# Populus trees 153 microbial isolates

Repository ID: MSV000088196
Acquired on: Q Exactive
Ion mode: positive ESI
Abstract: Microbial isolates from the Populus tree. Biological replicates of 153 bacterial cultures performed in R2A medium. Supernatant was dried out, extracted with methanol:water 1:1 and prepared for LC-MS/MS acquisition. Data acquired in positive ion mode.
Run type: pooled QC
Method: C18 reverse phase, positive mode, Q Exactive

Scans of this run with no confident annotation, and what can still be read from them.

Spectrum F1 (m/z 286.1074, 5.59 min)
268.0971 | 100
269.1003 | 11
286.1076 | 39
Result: Likely Coumarin 343, O=C(O)c1cc2cc3c4c(c2oc1=O)CCCN4CCC3 (C16H15NO4, [M+H]+). Likely class: Coumarins and derivatives.
Peak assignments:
268.0971 C16H14NO3+ loss of H2O
286.1076 C16H16NO4+ precursor
Possible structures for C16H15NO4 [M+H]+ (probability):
Coumarin 343, O=C(O)c1cc2cc3c4c(c2oc1=O)CCCN4CCC3 (81%)
not listed (19%)

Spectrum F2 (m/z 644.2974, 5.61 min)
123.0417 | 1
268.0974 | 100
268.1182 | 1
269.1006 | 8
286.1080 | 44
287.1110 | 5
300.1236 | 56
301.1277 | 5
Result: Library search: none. Formula candidates: C36H42N3O8+ (97% of fragment height).

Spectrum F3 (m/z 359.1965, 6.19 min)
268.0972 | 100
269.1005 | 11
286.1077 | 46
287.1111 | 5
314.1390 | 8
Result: Tentative composition C20H27N2O4+. Much of the strong signal is not assigned to this ion.

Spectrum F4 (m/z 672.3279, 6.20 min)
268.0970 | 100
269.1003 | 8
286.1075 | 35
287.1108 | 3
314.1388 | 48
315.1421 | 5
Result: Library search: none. Formula candidates: C38H46N3O8+ (100% of fragment height).

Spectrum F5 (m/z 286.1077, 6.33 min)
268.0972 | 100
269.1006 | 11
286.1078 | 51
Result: Likely Coumarin 343, O=C(O)c1cc2cc3c4c(c2oc1=O)CCCN4CCC3 (C16H15NO4, [M+H]+). Likely class: Coumarins and derivatives.
Peak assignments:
268.0972 C16H14NO3+ loss of H2O
286.1078 C16H16NO4+ precursor
Possible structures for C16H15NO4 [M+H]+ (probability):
Coumarin 343, O=C(O)c1cc2cc3c4c(c2oc1=O)CCCN4CCC3 (81%)
not listed (19%)

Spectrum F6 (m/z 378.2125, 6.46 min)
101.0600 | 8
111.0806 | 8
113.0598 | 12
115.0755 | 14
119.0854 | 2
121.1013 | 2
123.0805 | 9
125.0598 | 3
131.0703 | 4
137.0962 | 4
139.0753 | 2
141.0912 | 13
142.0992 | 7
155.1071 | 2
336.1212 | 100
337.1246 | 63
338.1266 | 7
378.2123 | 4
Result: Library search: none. Formula: undetermined. Fragments with one fitting formula: 141.0912 C8H13O2+, 123.0805 C8H11O+, 115.0755 C6H11O2+, 113.0598 C6H9O2+, 111.0806 C7H11O+, 101.0600 C5H9O2+.

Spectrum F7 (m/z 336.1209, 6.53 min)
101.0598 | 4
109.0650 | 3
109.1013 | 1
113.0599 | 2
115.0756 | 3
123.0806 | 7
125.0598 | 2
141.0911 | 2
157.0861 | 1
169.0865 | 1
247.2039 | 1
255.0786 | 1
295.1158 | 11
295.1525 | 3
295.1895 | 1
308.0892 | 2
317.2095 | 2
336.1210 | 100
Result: Ion formula C18H19NNaO4+; adduct and structure open. Likely class: Coumarins and derivatives. Another ion of the same compound would help confirm this.
Peak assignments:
101.0598 C5H9O2+
109.0650 C7H9O+
109.1013 C8H13+
113.0599 C6H9O2+
115.0756 C6H11O2+
123.0806 C8H11O+
125.0598 C7H9O2+
141.0911 C8H13O2+
157.0861 C8H13O3+
169.0865 C9H13O3+
308.0892 C16H15NNaO4+ loss of C2H4
336.1210 C18H19NNaO4+ precursor

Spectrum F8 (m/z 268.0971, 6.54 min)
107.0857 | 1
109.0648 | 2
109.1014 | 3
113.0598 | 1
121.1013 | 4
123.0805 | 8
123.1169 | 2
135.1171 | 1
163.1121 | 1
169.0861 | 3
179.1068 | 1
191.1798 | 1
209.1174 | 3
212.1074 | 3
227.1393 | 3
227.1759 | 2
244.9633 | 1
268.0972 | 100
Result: Tentative composition C16H14NO3+. A better scan would help confirm this.

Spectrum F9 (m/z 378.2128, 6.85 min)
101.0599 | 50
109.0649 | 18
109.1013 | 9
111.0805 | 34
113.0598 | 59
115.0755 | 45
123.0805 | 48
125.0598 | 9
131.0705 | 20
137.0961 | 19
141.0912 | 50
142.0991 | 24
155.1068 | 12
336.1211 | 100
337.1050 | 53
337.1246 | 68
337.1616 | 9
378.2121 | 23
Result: Tentative composition C17H32NO8+. Another ion of the same compound would help confirm this.
Peak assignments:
101.0599 C5H9O2+
109.0649 C7H9O+
109.1013 C8H13+
111.0805 C7H11O+
113.0598 C6H9O2+
115.0755 C6H11O2+
123.0805 C8H11O+
125.0598 C7H9O2+
131.0705 C6H11O3+
137.0961 C9H13O+
141.0912 C8H13O2+
155.1068 C9H15O2+
378.2121 C17H32NO8+ precursor

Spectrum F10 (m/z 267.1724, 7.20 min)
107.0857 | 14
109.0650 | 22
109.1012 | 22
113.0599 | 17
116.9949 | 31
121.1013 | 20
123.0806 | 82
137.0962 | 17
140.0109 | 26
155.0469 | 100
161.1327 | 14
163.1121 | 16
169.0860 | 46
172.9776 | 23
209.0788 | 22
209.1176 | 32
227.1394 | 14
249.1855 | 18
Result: Ion C12H28O4P+, likely [M+H]+ of C12H27O4P; structure open. Likely class: Organic phosphoric acids and derivatives. A better scan would help confirm this.
Peak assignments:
107.0857 C8H11+
109.0650 C7H9O+
109.1012 C8H13+
121.1013 C9H13+
123.0806 C8H11O+
137.0962 C9H13O+
155.0469 C4H12O4P+
161.1327 C12H17+
163.1121 C11H15O+
Possible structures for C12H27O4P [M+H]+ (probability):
Tributyl phosphate, CCCCOP(=O)(OCCCC)OCCCC (38%)
Triisobutyl phosphate, CC(C)COP(=O)(OCC(C)C)OCC(C)C (5%)
not listed (57%)

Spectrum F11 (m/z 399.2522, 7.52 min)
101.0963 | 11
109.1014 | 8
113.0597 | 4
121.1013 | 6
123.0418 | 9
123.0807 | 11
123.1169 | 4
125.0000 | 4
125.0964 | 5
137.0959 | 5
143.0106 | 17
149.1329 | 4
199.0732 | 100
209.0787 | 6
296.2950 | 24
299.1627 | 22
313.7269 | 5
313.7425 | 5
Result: Likely Tri(butoxyethyl)phosphate, CCCCOCCOP(=O)(OCCOCCCC)OCCOCCCC (C18H39O7P, [M+H]+). Likely class: Organic phosphoric acids and derivatives.
Peak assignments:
101.0963 C6H13O+
109.1014 C8H13+
113.0597 C6H9O2+
121.1013 C9H13+
123.0807 C8H11O+
123.1169 C9H15+
125.0000 C2H6O4P+
125.0964 C8H13O+
137.0959 C9H13O+
143.0106 C2H8O5P+
149.1329 C11H17+
199.0732 C6H16O5P+
299.1627 C12H28O6P+
Possible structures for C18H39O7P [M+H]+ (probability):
Tri(butoxyethyl)phosphate, CCCCOCCOP(=O)(OCCOCCCC)OCCOCCCC (89%)
not listed (11%)

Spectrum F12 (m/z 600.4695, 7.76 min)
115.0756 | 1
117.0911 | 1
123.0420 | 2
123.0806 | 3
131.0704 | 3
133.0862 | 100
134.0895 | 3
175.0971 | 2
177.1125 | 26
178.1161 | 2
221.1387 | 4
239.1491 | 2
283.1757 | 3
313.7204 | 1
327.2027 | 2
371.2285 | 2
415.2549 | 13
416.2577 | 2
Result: [M+NH4]+ of C30H62O10; probably Polidocanol, CCCCCCCCCCCCOCCOCCOCCOCCOCCOCCOCCOCCOCCO or a near isomer. Likely class: Organooxygen compounds.
Peak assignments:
133.0862 C6H13O3+
177.1125 C8H17O4+
221.1387 C10H21O5+
415.2549 C18H39O10+
Possible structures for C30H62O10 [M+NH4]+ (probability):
Polidocanol, CCCCCCCCCCCCOCCOCCOCCOCCOCCOCCOCCOCCOCCO (76%)
not listed (24%)

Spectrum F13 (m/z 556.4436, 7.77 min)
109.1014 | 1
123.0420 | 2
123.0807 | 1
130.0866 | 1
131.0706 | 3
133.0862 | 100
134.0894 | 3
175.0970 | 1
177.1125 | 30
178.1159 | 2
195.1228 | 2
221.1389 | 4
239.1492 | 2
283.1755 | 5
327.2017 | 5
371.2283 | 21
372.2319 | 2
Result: [M+NH4]+ of C28H58O9; a weak lead is Octaethylene glycol monododecyl ether, CCCCCCCCCCCCOCCOCCOCCOCCOCCOCCOCCOCCO or something close to it. Likely class: Organooxygen compounds.
Peak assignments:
133.0862 C6H13O3+
177.1125 C8H17O4+
283.1755 C12H27O7+
327.2017 C14H31O8+
371.2283 C16H35O9+
Possible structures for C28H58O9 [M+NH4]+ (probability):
Octaethylene glycol monododecyl ether, CCCCCCCCCCCCOCCOCCOCCOCCOCCOCCOCCOCCO (68%)
not listed (32%)

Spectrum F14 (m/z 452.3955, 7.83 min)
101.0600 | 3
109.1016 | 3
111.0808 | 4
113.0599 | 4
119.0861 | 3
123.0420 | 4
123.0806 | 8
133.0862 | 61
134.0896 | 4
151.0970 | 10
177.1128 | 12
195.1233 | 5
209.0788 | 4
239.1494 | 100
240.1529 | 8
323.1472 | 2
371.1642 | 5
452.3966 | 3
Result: Ion C24H54NO6+, likely [M+NH4]+ of C24H50O6; structure open. Likely class: Organooxygen compounds.
Peak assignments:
113.0599 C6H9O2+
123.0806 C8H11O+
151.0970 C6H15O4+
195.1233 C8H19O5+
239.1494 C10H23O6+
452.3966 C24H54NO6+ precursor
Possible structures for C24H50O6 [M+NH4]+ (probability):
CCCCCCCCCCCCCCOCCOCCOCCOCCOCCO (30%)
CCCCCCCCCCCCC(C)OCCOCCOCCOCCOCCO (in silico) (5%)
not listed (65%)

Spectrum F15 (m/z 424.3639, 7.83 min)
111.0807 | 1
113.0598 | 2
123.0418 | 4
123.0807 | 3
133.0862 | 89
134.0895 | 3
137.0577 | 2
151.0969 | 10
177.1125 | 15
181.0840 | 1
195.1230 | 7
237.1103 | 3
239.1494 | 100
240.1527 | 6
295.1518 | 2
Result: [M+NH4]+ of C22H46O6; probably Laureth-5, CCCCCCCCCCCCOCCOCCOCCOCCOCCO or a near isomer. Likely class: Organooxygen compounds.
Peak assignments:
151.0969 C6H15O4+
195.1230 C8H19O5+
239.1494 C10H23O6+
Possible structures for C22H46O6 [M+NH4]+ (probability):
Laureth-5, CCCCCCCCCCCCOCCOCCOCCOCCOCCO (44%)
CCCCCCCCCCC(C)OCCOCCOCCOCCOCCO (17%)
CCCCCCCCCC(CC)OCCOCCOCCOCCOCCO (4%)
CCCCCCCC(CCCC)OCCOCCOCCOCCOCCO (3%)
not listed (32%)

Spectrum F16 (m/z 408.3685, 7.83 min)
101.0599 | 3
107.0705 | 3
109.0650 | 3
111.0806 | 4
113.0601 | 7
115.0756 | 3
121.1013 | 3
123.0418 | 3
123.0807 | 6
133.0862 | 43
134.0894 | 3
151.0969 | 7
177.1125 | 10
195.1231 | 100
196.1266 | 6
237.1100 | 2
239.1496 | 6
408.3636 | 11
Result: [M+NH4]+ of C22H46O5; a weak lead is 2-[2-[2-(2-tetradecoxyethoxy)ethoxy]ethoxy]ethanol, CCCCCCCCCCCCCCOCCOCCOCCOCCO or something close to it. Likely class: Organooxygen compounds.
Peak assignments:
113.0601 C6H9O2+
123.0807 C8H11O+
151.0969 C6H15O4+
195.1231 C8H19O5+
Possible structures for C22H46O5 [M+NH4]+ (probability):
2-[2-[2-(2-tetradecoxyethoxy)ethoxy]ethoxy]ethanol, CCCCCCCCCCCCCCOCCOCCOCCOCCO (69%)
not listed (31%)

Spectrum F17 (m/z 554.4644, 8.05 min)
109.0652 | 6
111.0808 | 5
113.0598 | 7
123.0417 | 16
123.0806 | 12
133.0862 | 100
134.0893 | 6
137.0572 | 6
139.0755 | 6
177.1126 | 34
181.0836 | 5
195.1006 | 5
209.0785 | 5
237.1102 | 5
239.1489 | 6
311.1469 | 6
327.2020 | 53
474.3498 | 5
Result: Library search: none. Formula: undetermined. Fragments with one fitting formula: 133.0862 C6H13O3+, 123.0806 C8H11O+, 113.0598 C6H9O2+, 111.0808 C7H11O+, 109.0652 C7H9O+. Often a marker: 133.0862 (polyethylene glycol unit); isomers are possible.

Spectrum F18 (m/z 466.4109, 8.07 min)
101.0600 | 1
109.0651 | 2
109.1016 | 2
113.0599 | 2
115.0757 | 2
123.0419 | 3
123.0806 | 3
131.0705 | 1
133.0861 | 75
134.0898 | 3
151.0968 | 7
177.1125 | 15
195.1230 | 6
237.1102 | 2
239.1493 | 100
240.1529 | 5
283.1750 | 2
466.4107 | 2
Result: Tentative composition C25H56NO6+.
Peak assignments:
151.0968 C6H15O4+
195.1230 C8H19O5+
239.1493 C10H23O6+
466.4107 C25H56NO6+ precursor
Possible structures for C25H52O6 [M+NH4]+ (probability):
CCCCCCCCCCCCCCCOCCOCCOCCOCCOCCO (22%)
CCCCCCCCCCCCCC(C)OCCOCCOCCOCCOCCO (in silico) (3%)
not listed (75%)

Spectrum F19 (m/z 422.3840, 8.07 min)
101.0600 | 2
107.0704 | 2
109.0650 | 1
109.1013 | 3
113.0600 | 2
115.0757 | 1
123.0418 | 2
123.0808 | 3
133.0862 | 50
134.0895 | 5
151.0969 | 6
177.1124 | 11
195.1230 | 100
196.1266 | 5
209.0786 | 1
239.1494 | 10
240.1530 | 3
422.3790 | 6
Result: Ion C23H52NO5+, likely [M+NH4]+ of C23H48O5; structure open. Likely class: Organooxygen compounds.
Peak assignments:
151.0969 C6H15O4+
195.1230 C8H19O5+
Possible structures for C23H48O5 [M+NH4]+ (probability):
2-[2-[2-(2-pentadecoxyethoxy)ethoxy]ethoxy]ethanol, CCCCCCCCCCCCCCCOCCOCCOCCOCCO (48%)
not listed (52%)

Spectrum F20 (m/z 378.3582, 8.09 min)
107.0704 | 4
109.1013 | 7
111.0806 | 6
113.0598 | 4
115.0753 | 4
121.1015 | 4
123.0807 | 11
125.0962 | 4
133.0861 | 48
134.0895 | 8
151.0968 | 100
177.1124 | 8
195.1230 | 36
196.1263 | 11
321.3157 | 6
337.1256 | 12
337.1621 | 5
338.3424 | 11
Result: [M+NH4]+ of C21H44O4; a weak lead is 2-[2-(2-pentadecoxyethoxy)ethoxy]ethanol, CCCCCCCCCCCCCCCOCCOCCOCCO or something close to it.
Peak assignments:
107.0704 C4H11O3+
109.1013 C8H13+
111.0806 C7H11O+
121.1015 C9H13+
123.0807 C8H11O+
125.0962 C8H13O+
151.0968 C6H15O4+
Possible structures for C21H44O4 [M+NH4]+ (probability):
2-[2-(2-pentadecoxyethoxy)ethoxy]ethanol, CCCCCCCCCCCCCCCOCCOCCOCCO (54%)
not listed (46%)

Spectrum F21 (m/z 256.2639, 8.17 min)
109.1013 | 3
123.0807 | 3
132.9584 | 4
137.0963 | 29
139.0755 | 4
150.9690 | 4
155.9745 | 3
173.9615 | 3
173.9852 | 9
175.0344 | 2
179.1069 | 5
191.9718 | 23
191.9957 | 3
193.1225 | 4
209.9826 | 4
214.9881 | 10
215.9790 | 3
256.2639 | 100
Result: Tentative composition C16H34NO+. May be an in-source fragment.

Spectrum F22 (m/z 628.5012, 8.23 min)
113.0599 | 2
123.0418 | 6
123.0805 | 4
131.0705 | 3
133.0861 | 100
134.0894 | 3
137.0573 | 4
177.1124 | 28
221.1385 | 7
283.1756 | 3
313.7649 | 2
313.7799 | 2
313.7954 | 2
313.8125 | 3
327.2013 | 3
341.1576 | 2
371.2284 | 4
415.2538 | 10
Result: [M+NH4]+ of C32H66O10; a weak lead is CCCCCCCCCCCCCCOCCOCCOCCOCCOCCOCCOCCOCCOCCO or something close to it. Likely class: Organooxygen compounds.
Peak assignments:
133.0861 C6H13O3+
177.1124 C8H17O4+
221.1385 C10H21O5+
371.2284 C16H35O9+
415.2538 C18H39O10+
Possible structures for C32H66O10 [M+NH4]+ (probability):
CCCCCCCCCCCCCCOCCOCCOCCOCCOCCOCCOCCOCCOCCO (51%)
not listed (49%)

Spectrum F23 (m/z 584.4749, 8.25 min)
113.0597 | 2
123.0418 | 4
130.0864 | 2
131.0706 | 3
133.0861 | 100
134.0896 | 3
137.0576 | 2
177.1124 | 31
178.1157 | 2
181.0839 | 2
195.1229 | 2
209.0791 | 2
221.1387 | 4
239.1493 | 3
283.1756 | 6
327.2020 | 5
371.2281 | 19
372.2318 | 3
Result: Tentative composition C30H66NO9+. Likely class: Organooxygen compounds.
Peak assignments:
133.0861 C6H13O3+
177.1124 C8H17O4+
221.1387 C10H21O5+
283.1756 C12H27O7+
327.2020 C14H31O8+
371.2281 C16H35O9+
Possible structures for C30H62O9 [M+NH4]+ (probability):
CCCCCCCCCCCCCCOCCOCCOCCOCCOCCOCCOCCOCCO (47%)
not listed (53%)

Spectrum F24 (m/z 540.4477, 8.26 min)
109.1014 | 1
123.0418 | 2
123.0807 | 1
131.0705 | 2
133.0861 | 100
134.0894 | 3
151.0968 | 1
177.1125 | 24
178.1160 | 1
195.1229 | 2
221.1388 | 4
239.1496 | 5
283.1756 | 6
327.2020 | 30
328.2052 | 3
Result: [M+NH4]+ of C28H58O8; a weak lead is CCCCCCCCCCCCCCOCCOCCOCCOCCOCCOCCOCCO or something close to it. Likely class: Organooxygen compounds.
Peak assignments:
239.1496 C10H23O6+
283.1756 C12H27O7+
327.2020 C14H31O8+
Possible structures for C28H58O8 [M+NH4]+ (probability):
CCCCCCCCCCCCCCOCCOCCOCCOCCOCCOCCOCCO (51%)
CCCCCCCCCCCCC(C)OCCOCCOCCOCCOCCOCCOCCO (in silico) (3%)
not listed (46%)

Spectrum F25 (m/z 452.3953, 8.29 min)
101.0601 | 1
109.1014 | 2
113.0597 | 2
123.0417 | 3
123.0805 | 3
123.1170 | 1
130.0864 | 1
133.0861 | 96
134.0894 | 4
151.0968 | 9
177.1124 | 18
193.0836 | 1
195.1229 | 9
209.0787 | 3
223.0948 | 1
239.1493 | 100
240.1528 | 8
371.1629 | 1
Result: Ion C24H54NO6+, likely [M+NH4]+ of C24H50O6; structure open. Likely class: Organooxygen compounds.
Peak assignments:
151.0968 C6H15O4+
195.1229 C8H19O5+
239.1493 C10H23O6+
Possible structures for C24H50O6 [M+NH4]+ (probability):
CCCCCCCCCCCCCCOCCOCCOCCOCCOCCO (30%)
CCCCCCCCCCCCC(C)OCCOCCOCCOCCOCCO (in silico) (5%)
not listed (65%)
